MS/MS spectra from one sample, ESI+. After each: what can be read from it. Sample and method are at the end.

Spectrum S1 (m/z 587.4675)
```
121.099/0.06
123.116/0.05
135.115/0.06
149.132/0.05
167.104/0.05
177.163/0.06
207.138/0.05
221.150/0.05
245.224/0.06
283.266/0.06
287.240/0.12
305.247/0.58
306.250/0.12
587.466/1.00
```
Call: Best ion formula, uncertain: C37H63O5+. A better scan would help confirm this. (p = 0.78). Eluted at 9.8 min.
Peak assignments: 587.466 precursor | 305.247 C20H33O2+ | 207.138 C13H19O2+ | 177.163 C13H21+ | 149.132 C11H17+ | 123.116 C9H15+

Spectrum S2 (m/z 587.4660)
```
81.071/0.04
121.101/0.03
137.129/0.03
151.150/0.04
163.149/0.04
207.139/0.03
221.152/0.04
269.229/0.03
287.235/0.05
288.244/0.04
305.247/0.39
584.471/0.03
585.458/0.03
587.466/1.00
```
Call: Best ion formula, uncertain: C37H63O5+. A better scan would help confirm this. (p = 0.78). Eluted at 9.8 min.
Peak assignments: 587.466 precursor | 305.247 C20H33O2+ | 288.244 C20H32O+• | 121.101 C9H13+ | 81.071 C6H9+

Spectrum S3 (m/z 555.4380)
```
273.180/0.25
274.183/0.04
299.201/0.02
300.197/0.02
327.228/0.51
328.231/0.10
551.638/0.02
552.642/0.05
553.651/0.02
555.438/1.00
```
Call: Candidate ion formulas, none certain: C31H59N2O6+, score 0.30. Eluted at 9.9 min.

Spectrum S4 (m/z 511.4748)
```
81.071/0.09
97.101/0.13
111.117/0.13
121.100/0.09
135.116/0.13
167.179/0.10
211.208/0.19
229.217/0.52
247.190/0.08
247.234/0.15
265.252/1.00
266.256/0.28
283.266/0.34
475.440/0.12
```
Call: Best ion formula, uncertain: C32H63O4+. (p = 0.77). Eluted at 9.9 min.
Peak assignments: 265.252 C18H33O+ | 247.190 C13H27O4+ | 229.217 C14H29O2+ | 167.179 C12H23+ | 135.116 C10H15+ | 121.100 C9H13+ | 111.117 C8H15+ | 97.101 C7H13+

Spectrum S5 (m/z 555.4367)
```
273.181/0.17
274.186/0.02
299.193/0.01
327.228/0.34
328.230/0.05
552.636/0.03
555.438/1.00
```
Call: Candidate ion formulas, none certain: C31H59N2O6+, score 0.17. Eluted at 9.9 min.

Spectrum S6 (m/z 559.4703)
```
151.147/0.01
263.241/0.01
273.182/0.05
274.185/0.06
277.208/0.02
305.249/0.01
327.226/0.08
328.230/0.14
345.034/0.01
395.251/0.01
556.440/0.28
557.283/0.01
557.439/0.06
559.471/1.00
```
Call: Best ion formula, uncertain: C36H63O4+. A better scan would help confirm this. Eluted at 10.0 min.

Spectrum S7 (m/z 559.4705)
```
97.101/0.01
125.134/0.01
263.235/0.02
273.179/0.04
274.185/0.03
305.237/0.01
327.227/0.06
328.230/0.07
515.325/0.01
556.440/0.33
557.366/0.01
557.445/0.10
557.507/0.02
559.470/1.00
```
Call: Best ion formula, uncertain: C36H63O4+. A better scan would help confirm this. Eluted at 10.0 min.

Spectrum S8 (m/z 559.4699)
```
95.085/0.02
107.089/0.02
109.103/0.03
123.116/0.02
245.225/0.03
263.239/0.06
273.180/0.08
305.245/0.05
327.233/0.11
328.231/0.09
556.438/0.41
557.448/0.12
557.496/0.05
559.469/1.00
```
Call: Best ion formula, uncertain: C36H63O4+. A better scan would help confirm this. Eluted at 10.0 min.

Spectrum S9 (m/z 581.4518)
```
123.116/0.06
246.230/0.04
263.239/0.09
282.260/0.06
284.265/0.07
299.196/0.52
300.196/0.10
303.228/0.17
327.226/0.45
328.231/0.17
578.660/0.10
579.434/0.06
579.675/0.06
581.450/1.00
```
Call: Best ion formula, uncertain: C36H62NaO4+. A better scan would help confirm this. Eluted at 10.0 min.

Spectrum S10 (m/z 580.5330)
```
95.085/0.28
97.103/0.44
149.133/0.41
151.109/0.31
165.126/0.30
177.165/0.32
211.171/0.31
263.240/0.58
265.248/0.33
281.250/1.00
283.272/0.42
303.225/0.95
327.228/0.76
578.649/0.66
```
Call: Best ion formula, uncertain: C36H70NO4+. A better scan would help confirm this. Much of the strong signal is not assigned to this ion. Eluted at 10.1 min.

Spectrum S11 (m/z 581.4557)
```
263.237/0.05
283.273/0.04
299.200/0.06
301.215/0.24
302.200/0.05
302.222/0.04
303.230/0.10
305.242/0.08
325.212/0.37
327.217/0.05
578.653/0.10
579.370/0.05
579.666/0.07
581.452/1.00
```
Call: Best ion formula, uncertain: C36H62NaO4+. (p = 0.53). Eluted at 10.1 min.
Peak assignments: 581.452 precursor | 325.212 C20H30NaO2+ | 303.230 C18H32NaO2+ | 299.200 C20H27O2+ | 263.237 C18H31O+

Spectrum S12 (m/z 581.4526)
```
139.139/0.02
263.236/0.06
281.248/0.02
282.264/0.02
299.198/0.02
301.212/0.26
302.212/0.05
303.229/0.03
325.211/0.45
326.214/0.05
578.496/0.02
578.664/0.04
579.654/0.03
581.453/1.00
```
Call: Best ion formula, uncertain: C36H62NaO4+. A better scan would help confirm this. Eluted at 10.1 min.

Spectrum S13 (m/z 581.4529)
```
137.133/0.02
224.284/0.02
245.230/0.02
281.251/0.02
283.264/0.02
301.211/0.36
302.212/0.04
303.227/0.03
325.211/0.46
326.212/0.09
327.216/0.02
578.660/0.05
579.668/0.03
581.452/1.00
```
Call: Best ion formula, uncertain: C36H62NaO4+. This ion alone may not settle the call. Eluted at 10.1 min.

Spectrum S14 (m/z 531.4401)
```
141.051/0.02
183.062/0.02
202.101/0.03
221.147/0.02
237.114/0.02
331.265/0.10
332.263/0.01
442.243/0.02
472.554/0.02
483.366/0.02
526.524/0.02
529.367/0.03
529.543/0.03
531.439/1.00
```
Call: Best ion formula, uncertain: C32H60NaO4+. This ion alone may not settle the call. Eluted at 10.1 min.

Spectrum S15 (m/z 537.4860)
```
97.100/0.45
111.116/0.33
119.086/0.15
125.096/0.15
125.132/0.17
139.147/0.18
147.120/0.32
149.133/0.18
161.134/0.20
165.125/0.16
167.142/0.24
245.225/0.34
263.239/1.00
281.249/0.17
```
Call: Best ion formula, uncertain: C34H65O4+. A better scan would help confirm this. Eluted at 10.2 min.

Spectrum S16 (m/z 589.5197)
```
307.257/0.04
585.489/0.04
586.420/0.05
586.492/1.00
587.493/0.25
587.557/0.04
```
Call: Best ion formula, uncertain: C38H69O4+. A better scan would help confirm this. Eluted at 10.2 min.

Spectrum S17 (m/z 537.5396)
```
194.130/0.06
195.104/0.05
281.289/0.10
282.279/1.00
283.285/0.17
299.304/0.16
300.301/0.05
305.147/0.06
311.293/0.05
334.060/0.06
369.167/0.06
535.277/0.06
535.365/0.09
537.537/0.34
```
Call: Best ion formula, uncertain: C34H69N2O2+. A better scan would help confirm this. (p = 0.88). Eluted at 10.3 min.
Peak assignments: 537.537 precursor | 311.293 C20H39O2+ | 299.304 C18H39N2O+ | 282.279 C18H36NO+
Candidates for C34H68N2O2 [M+H]+, with the chance of each: N-[2-(hexadecanoylamino)ethyl]hexadecanamide, CCCCCCCCCCCCCCCC(=O)NCCNC(=O)CCCCCCCCCCCCCCC (0.21) | 2-hexyl-N-[2-(2-hexyldecanoylamino)ethyl]decanamide, CCCCCCCCC(CCCCCC)C(=O)NCCNC(=O)C(CCCCCC)CCCCCCCC (0.07) | 2-[2-(hexadecanoylamino)ethyl]hexadecanamide, CCCCCCCCCCCCCCCC(=O)NCCC(CCCCCCCCCCCCCC)C(N)=O (0.03) | something else (0.69)

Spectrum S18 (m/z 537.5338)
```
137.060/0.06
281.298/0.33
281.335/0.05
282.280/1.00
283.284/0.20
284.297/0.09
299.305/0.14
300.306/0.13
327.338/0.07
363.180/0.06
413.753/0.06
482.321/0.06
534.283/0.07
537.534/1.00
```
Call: Tentatively N-[2-(hexadecanoylamino)ethyl]hexadecanamide, CCCCCCCCCCCCCCCC(=O)NCCNC(=O)CCCCCCCCCCCCCCC or a related isomer (C34H68N2O2, [M+H]+). A better scan would help confirm this. (p = 0.67). Eluted at 10.3 min.
Peak assignments: 537.534 precursor | 327.338 C20H43N2O+ | 299.305 C18H39N2O+ | 282.280 C18H36NO+ | 137.060 C8H9O2+
Candidates for C34H68N2O2 [M+H]+, with the chance of each: N-[2-(hexadecanoylamino)ethyl]hexadecanamide, CCCCCCCCCCCCCCCC(=O)NCCNC(=O)CCCCCCCCCCCCCCC (0.67) | something else (0.33)

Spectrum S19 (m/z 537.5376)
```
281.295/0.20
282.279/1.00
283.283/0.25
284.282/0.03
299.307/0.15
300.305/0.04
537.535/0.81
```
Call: Tentatively N-[2-(hexadecanoylamino)ethyl]hexadecanamide, CCCCCCCCCCCCCCCC(=O)NCCNC(=O)CCCCCCCCCCCCCCC or a related isomer (C34H68N2O2, [M+H]+). A better scan would help confirm this. (p = 0.59). Eluted at 10.4 min.
Peak assignments: 537.535 precursor | 299.307 C18H39N2O+ | 282.279 C18H36NO+ | 281.295 C18H37N2+
Candidates for C34H68N2O2 [M+H]+, with the chance of each: N-[2-(hexadecanoylamino)ethyl]hexadecanamide, CCCCCCCCCCCCCCCC(=O)NCCNC(=O)CCCCCCCCCCCCCCC (0.59) | something else (0.41)

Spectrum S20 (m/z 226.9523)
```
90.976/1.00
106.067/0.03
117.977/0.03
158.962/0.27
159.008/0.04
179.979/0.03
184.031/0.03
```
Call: Likely inorganic or metal-containing ion. (p = 0.80). Eluted at 10.4 min.

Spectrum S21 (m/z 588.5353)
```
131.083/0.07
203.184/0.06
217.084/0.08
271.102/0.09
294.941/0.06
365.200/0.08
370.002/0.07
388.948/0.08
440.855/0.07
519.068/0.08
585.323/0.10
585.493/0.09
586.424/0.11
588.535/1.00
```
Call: Best ion formula, uncertain: C38H70NO3+. A better scan would help confirm this. Eluted at 10.4 min.

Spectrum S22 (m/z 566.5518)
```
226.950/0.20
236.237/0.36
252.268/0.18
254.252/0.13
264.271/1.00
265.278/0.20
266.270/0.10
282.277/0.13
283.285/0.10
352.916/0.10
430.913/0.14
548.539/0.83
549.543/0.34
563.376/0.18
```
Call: The ion is C36H72NO3+. Eluted at 10.4 min.

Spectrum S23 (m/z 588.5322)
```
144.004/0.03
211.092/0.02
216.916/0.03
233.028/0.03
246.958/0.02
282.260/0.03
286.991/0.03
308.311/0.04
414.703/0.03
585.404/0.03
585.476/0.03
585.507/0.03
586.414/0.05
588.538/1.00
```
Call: Best ion formula, uncertain: C38H70NO3+. A better scan would help confirm this. Eluted at 10.5 min.

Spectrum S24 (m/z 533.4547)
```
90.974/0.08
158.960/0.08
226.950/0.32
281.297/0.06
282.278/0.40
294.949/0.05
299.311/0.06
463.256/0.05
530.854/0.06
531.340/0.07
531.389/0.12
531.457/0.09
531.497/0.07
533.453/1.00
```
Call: Best ion formula, uncertain: C29H61N2O6+. A better scan would help confirm this. Eluted at 10.5 min.

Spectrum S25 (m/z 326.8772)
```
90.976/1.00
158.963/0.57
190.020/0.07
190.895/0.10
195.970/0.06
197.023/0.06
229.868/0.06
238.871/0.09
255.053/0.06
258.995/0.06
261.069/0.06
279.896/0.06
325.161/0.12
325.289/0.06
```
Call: Likely salt cluster ion: C2H4O4Cl2F3Na3K+. A better scan would help confirm this. (p = 0.95). Eluted at 10.5 min.

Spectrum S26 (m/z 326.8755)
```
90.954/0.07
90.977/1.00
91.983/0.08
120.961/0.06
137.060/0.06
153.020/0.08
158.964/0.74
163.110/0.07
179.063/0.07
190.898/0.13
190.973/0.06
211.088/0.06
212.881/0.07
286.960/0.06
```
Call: Likely inorganic or metal-containing ion. (p = 0.80). Eluted at 10.5 min.

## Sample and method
Source: Homo sapiens
Instrument: impact
Material: feces
Method: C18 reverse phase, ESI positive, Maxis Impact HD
Clinical group: healthy
Time: day 24
Extract: ethanol-water (9:1)
Data set: Malawi Legume Study
